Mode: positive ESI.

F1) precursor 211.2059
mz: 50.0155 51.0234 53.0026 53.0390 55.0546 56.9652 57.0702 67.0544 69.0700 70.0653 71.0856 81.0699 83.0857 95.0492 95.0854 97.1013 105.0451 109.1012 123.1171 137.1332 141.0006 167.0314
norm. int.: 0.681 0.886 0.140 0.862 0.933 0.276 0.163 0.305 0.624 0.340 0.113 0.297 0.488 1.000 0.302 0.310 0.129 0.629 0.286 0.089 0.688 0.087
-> Low-mass fragments fit 137.1332 C10H17+, 123.1171 C9H15+, 109.1012 C8H13+, 97.1013 C7H13+, 95.0854 C7H11+, 83.0857 C6H11+, 81.0699 C6H9+, 71.0856 C5H11+, 69.0700 C5H9+, 67.0544 C5H7+, 57.0702 C4H9+, 55.0546 C4H7+, 53.0390 C4H5+. Formula: undetermined. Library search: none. Retention 11.1 min.

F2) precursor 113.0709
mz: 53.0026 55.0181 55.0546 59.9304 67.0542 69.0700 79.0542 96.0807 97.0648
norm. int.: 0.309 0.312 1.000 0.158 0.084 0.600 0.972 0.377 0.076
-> Ion C5H9N2O+, likely [M+H]+ of C5H8N2O; structure open. Retention 15.0 min.

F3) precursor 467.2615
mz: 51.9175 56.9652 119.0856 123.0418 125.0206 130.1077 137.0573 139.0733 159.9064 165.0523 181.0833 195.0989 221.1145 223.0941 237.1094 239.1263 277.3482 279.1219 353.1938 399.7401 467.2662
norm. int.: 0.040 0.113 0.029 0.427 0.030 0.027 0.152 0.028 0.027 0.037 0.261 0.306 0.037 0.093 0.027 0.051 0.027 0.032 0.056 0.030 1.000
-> Low-mass fragments fit 119.0856 C9H11+. Formula: undetermined. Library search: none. Retention 9.5 min.

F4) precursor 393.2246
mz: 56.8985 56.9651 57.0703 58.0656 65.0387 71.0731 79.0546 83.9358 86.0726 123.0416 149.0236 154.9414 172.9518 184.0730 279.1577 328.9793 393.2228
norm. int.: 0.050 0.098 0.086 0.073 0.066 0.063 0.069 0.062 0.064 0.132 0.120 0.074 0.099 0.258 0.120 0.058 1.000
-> Low-mass fragments fit 79.0546 C6H7+, 65.0387 C5H5+, 58.0656 C3H8N+, 57.0703 C4H9+. Formula: undetermined. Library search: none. Retention 11.1 min.

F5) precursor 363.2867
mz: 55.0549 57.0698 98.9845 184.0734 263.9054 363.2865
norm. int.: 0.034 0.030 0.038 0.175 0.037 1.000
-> Low-mass fragments fit 57.0698 C4H9+, 55.0549 C4H7+. Formula: undetermined. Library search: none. Retention 14.2 min.

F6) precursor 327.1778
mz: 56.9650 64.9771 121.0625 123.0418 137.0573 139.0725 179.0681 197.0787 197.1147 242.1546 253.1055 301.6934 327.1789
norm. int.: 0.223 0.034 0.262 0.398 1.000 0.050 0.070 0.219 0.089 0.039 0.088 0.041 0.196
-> Candidate ion formulas, none certain: C15H28NaO6+ (78% of fragment height). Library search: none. Retention 8.6 min.

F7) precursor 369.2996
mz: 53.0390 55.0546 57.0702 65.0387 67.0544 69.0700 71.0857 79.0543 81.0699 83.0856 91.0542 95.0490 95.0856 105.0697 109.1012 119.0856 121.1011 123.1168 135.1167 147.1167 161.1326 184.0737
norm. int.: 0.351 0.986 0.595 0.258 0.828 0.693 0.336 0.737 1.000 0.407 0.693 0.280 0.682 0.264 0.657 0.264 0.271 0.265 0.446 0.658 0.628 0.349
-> Candidate ion formulas, none certain: C22H41O4+ (100% of fragment height). The first would be C22H40O4 as [M+H]+. Assuming C22H41O4+: fragments: 161.1326 C12H17+, 147.1167 C11H15+, 135.1167 C10H15+, 123.1168 C9H15+, 121.1011 C9H13+, 119.0856 C9H11+, 109.1012 C8H13+, 105.0697 C8H9+, 95.0856 C7H11+, 95.0490 C6H7O+, 91.0542 C7H7+, 83.0856 C6H11+, 81.0699 C6H9+, 79.0543 C6H7+, 71.0857 C5H11+, 69.0700 C5H9+, 67.0544 C5H7+, 65.0387 C5H5+, 57.0702 C4H9+, 55.0546 C4H7+, 53.0390 C4H5+. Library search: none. Retention 13.5 min.

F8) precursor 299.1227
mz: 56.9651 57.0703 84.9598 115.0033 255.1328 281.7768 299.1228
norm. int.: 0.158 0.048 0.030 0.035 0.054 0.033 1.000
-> Neutral losses: CO2 to 255.1328. Low-mass fragments fit 115.0033 C4H3O4+, 57.0703 C4H9+. Formula: undetermined. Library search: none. Retention 9.8 min.

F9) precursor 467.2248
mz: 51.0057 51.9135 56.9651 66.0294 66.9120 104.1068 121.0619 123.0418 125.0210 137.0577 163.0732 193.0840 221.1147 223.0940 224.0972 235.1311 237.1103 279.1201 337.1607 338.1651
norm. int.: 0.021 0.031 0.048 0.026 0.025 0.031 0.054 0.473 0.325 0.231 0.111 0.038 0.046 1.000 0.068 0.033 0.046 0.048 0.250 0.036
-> Candidate ion formulas, none certain: C22H36NaO9+ (76% of fragment height). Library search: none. Retention 9.8 min.

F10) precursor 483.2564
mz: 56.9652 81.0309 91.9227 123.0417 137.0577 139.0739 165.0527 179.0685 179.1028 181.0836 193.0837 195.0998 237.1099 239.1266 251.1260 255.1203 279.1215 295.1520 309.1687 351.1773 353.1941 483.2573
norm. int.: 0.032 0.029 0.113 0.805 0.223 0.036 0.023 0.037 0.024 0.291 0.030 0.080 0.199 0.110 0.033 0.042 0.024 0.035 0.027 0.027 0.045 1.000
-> Candidate ion formulas, none certain: C23H40NaO9+ (88% of fragment height). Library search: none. Retention 10.1 min.

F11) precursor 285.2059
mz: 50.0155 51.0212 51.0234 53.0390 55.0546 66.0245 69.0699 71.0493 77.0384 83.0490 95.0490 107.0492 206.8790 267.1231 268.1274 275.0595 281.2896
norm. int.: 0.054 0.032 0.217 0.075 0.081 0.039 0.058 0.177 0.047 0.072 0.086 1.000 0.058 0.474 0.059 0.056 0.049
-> Low-mass fragments fit 69.0699 C5H9+, 55.0546 C4H7+, 53.0390 C4H5+, 51.0234 C4H3+. Formula: undetermined. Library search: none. Retention 10.5 min.

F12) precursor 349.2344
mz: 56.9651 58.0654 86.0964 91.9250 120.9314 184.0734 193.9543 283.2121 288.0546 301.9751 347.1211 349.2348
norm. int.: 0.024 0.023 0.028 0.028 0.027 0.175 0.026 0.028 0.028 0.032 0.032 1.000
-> Low-mass fragments fit 86.0964 C5H12N+, 58.0654 C3H8N+. Formula: undetermined. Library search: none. Retention 12.1 min.

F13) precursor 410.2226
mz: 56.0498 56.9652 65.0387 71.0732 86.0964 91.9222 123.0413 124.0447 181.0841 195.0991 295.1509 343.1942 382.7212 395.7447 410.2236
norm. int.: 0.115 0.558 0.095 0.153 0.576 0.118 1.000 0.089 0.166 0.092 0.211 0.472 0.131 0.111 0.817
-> Low-mass fragments fit 86.0964 C5H12N+, 65.0387 C5H5+, 56.0498 C3H6N+. Possible markers: 86.0964 (leucine or isoleucine immonium). Formula: undetermined. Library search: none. Retention 9.3 min.

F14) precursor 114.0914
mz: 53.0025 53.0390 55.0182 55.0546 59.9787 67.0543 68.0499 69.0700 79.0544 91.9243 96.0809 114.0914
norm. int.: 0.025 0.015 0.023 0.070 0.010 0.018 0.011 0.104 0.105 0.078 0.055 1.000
label: [C3HO+ (loss of C3H11N)] [C4H5+ (loss of C2H7NO)] [C3H3O+ (loss of C3H9N)] [C4H7+ (loss of C2H5NO)] - [C5H7+ (loss of CH5NO)] [C4H6N+ (loss of C2H6O)] [C5H9+ (loss of CH3NO)] [C6H7+ (loss of H2O + NH3)] - [C6H10N+ (loss of H2O)] [C6H12NO+ precursor]
-> Tentatively Caprolactam, OC1=NCCCCC1 (C6H11NO, [M+H]+). (p = 0.70). Retention 12.4 min.
Chance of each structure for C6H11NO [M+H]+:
0.70 Caprolactam, OC1=NCCCCC1
0.07 Cyclohexanone oxime, ON=C1CCCCC1
0.23 other

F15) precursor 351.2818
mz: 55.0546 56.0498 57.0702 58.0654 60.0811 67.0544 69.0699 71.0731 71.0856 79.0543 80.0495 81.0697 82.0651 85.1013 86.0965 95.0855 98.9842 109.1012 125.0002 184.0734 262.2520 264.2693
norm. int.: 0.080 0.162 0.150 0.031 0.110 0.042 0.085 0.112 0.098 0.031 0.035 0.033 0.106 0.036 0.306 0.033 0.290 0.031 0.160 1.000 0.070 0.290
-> Low-mass fragments fit 86.0965 C5H12N+, 82.0651 C5H8N+, 71.0856 C5H11+, 69.0699 C5H9+, 60.0811 C3H10N+, 57.0702 C4H9+, 56.0498 C3H6N+, 55.0546 C4H7+. Formula: undetermined. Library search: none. Retention 13.6 min.

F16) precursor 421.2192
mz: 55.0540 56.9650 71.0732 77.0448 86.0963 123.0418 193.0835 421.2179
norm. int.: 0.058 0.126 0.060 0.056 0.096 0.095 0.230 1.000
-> Low-mass fragments fit 86.0963 C5H12N+, 55.0540 C4H7+. Possible markers: 86.0963 (leucine or isoleucine immonium). Formula: undetermined. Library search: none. Retention 10.7 min.

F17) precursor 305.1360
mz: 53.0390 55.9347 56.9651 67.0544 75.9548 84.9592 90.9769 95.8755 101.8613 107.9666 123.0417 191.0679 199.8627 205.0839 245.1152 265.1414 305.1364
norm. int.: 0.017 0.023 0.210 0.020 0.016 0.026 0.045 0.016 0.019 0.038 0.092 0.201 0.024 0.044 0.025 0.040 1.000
label: [C4H5+] - - [C5H7+] - - - - - - [C5H8NaO2+] [C9H12NaO3+] - [C10H14NaO3+] [C13H18NaO3+ (loss of C2H4O2)] - [C15H22NaO5+ precursor]
-> Ion formula probably C15H22NaO5+. (p = 0.76). Retention 8.8 min.

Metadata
Sample origin: Homo sapiens
Acquired on: Q Exactive
This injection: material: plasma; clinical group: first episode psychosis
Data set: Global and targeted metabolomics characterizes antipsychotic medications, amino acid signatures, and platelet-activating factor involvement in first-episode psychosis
